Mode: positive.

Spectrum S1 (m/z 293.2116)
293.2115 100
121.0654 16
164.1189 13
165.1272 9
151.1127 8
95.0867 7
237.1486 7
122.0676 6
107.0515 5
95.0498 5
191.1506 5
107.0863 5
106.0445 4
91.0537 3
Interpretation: Composition C18H29O3+; not identified further. Observed at 440 s.

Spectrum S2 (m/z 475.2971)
251.0474 100
307.1101 90 C16H20O4P+
363.1719 71 C20H28O4P+
364.1759 25
308.1125 19
252.0503 14
147.1154 6
253.0528 4
161.0117 3
186.1149 3
365.1768 3
252.1292 3
419.2290 3
421.2462 3
Interpretation: C28H44O4P+; most likely C28H43O4P as [M+H]+. No structure assigned. This scan alone may not settle the call. (p = 0.83). Observed at 494 s.
Structure candidates for C28H43O4P [M+H]+, most likely first: bis(2,4-ditert-butylphenyl) hydrogen phosphate, CC(C)(C)c1ccc(OP(=O)(O)Oc2ccc(C(C)(C)C)cc2C(C)(C)C)c(C(C)(C)C)c1: 0.30 | bis(2,6-ditert-butylphenyl) hydrogen phosphate, CC(C)(C)c1cccc(C(C)(C)C)c1OP(=O)(O)Oc1c(C(C)(C)C)cccc1C(C)(C)C: 0.06 | CC(C)(C)CC(C)(C)c1ccc(OP(=O)(O)Oc2ccc(C(C)(C)CC(C)(C)C)cc2)cc1: 0.03 | bis(3,5-ditert-butylphenyl) hydrogen phosphate, CC(C)(C)c1cc(OP(=O)(O)Oc2cc(C(C)(C)C)cc(C(C)(C)C)c2)cc(C(C)(C)C)c1: 0.03 | not listed: 0.58

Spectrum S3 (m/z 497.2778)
497.2769 100 precursor
441.2187 54 C24H35NaO4P+ loss of C4H8
365.1780 11
442.2176 8
385.1556 8 C20H27NaO4P+
307.1142 7
184.0838 6
386.1448 6
115.0762 6
158.9926 5
478.3233 5
90.9767 5
252.0502 5
128.9535 5
Interpretation: [M+Na]+ of C28H43O4P; best candidate, uncertain: bis(2,4-ditert-butylphenyl) hydrogen phosphate, CC(C)(C)c1ccc(OP(=O)(O)Oc2ccc(C(C)(C)C)cc2C(C)(C)C)c(C(C)(C)C)c1. Likely class: Organic phosphoric acids and derivatives. Another ion of the same compound would help confirm this. (p = 0.54). Observed at 496 s.

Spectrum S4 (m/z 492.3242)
363.1710 100 C20H28O4P+
307.1083 71 C16H20O4P+
251.0472 41
364.1743 29
419.2334 23 C24H36O4P+ loss of C4H11N
308.1136 20
252.0528 11
475.2957 7 C28H44O4P+ loss of NH3
309.1134 4
420.2313 4 C23H35NO4P+ loss of C5H12
270.0065 3
251.0034 3
135.0056 3
182.0987 3
Interpretation: [M+NH4]+ of C28H43O4P; best candidate, uncertain: bis(2,4-ditert-butylphenyl) hydrogen phosphate, CC(C)(C)c1ccc(OP(=O)(O)Oc2ccc(C(C)(C)C)cc2C(C)(C)C)c(C(C)(C)C)c1. Likely class: Organic phosphoric acids and derivatives. (p = 0.61). Observed at 497 s.
Structure candidates for C28H43O4P [M+NH4]+, most likely first: bis(2,4-ditert-butylphenyl) hydrogen phosphate, CC(C)(C)c1ccc(OP(=O)(O)Oc2ccc(C(C)(C)C)cc2C(C)(C)C)c(C(C)(C)C)c1: 0.61 | bis(2,6-ditert-butylphenyl) hydrogen phosphate, CC(C)(C)c1cccc(C(C)(C)C)c1OP(=O)(O)Oc1c(C(C)(C)C)cccc1C(C)(C)C: 0.04 | bis(3,5-ditert-butylphenyl) hydrogen phosphate, CC(C)(C)c1cc(OP(=O)(O)Oc2cc(C(C)(C)C)cc(C(C)(C)C)c2)cc(C(C)(C)C)c1: 0.03 | not listed: 0.32

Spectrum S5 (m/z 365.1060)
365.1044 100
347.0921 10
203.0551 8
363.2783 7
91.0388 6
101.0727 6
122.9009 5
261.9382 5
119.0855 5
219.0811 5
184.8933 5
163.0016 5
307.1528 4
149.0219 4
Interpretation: Best ion formula, uncertain: C12H22NaO11+. Observed at 523 s.

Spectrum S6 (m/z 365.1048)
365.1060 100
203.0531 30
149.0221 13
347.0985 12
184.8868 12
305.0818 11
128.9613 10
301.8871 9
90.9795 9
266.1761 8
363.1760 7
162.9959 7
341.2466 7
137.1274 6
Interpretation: Best ion formula, uncertain: C12H22NaO11+. Observed at 531 s.

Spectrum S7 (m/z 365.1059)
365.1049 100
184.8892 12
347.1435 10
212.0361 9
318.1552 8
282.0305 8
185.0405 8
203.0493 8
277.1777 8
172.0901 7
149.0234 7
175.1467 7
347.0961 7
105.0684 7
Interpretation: Best ion formula, uncertain: C12H22NaO11+. This scan alone may not settle the call. Observed at 533 s.

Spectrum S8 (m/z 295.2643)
123.1171 100 C9H15+
107.0853 93 C8H11+
133.1019 93 C10H13+
109.1023 86 C8H13+
245.2264 86 C18H29+ loss of CH6O2
105.0696 82 C8H9+
91.0539 75 C7H7+
121.1005 69 C9H13+
147.1183 62 C11H15+
97.1013 61 C7H13+
95.0854 60 C7H11+
119.0825 55
93.0697 53 C7H9+
149.1333 45 C11H17+
Interpretation: C19H35O2+; most likely C19H34O2 as [M+H]+. No structure assigned. (p = 0.81). Observed at 551 s.

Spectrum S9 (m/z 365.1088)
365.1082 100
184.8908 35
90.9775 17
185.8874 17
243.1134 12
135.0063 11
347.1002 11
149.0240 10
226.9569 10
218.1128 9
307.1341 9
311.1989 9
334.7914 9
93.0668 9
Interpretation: Losses from the precursor: H2O to 347.1002. Formula: undetermined. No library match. Observed at 566 s.

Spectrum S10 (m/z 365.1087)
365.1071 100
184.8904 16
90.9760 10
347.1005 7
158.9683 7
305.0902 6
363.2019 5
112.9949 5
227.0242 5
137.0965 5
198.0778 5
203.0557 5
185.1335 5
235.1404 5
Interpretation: Best ion formula, uncertain: C12H22NaO11+. This scan alone may not settle the call. Observed at 589 s.

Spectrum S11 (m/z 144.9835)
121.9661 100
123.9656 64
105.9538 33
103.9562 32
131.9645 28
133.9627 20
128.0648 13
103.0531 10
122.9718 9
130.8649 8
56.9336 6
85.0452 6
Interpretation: Likely inorganic or metal-containing ion. (p = 0.80). Observed at 603 s.

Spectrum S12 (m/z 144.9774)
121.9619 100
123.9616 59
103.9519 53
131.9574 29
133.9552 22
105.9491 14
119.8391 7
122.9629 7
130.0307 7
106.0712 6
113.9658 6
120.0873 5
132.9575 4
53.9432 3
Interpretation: Likely inorganic or metal-containing ion. (p = 0.80). Observed at 667 s.

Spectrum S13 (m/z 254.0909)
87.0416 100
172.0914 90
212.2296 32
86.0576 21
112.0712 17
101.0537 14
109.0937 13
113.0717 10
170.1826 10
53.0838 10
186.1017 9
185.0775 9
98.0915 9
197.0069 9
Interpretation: Losses from the precursor: C2H8NO4P to 113.0717. Fragments with one fitting formula: 113.0717 C5H9N2O+. Formula: undetermined. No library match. Observed at 680 s.

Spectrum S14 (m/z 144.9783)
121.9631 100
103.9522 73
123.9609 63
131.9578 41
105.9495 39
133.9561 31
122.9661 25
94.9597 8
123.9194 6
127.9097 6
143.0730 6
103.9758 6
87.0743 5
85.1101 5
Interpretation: Likely inorganic or metal-containing ion. (p = 0.80). Observed at 731 s.

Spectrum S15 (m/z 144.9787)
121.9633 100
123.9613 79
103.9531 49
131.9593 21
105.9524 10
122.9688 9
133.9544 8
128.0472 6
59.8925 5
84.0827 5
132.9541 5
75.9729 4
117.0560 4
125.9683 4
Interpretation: Likely inorganic or metal-containing ion. (p = 0.80). Observed at 763 s.

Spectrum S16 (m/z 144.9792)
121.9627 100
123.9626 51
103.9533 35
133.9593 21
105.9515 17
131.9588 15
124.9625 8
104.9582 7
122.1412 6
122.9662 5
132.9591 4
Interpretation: Likely inorganic or metal-containing ion. (p = 0.80). Observed at 795 s.

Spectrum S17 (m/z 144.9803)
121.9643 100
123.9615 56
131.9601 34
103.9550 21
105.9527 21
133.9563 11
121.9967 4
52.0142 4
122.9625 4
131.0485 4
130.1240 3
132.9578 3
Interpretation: Likely inorganic or metal-containing ion. (p = 0.80). Observed at 827 s.

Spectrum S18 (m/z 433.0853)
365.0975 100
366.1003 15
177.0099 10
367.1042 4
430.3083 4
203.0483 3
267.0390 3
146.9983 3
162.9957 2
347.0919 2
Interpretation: Ranked ion formulas (unconfirmed): C21H18N2NaO5S+ (score 0.14, explains 80%). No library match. Observed at 830 s.

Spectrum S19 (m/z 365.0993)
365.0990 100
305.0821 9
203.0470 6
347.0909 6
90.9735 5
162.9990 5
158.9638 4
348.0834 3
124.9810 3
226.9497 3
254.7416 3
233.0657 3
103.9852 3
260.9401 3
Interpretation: Best ion formula, uncertain: C19H18NaO6+. Observed at 831 s.

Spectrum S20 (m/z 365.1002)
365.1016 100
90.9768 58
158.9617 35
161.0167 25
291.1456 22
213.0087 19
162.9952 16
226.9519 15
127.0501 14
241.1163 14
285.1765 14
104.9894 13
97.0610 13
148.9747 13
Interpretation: Formula: undetermined. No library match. Observed at 838 s.

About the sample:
Organism: Homo sapiens
MS platform: maXis
Sample: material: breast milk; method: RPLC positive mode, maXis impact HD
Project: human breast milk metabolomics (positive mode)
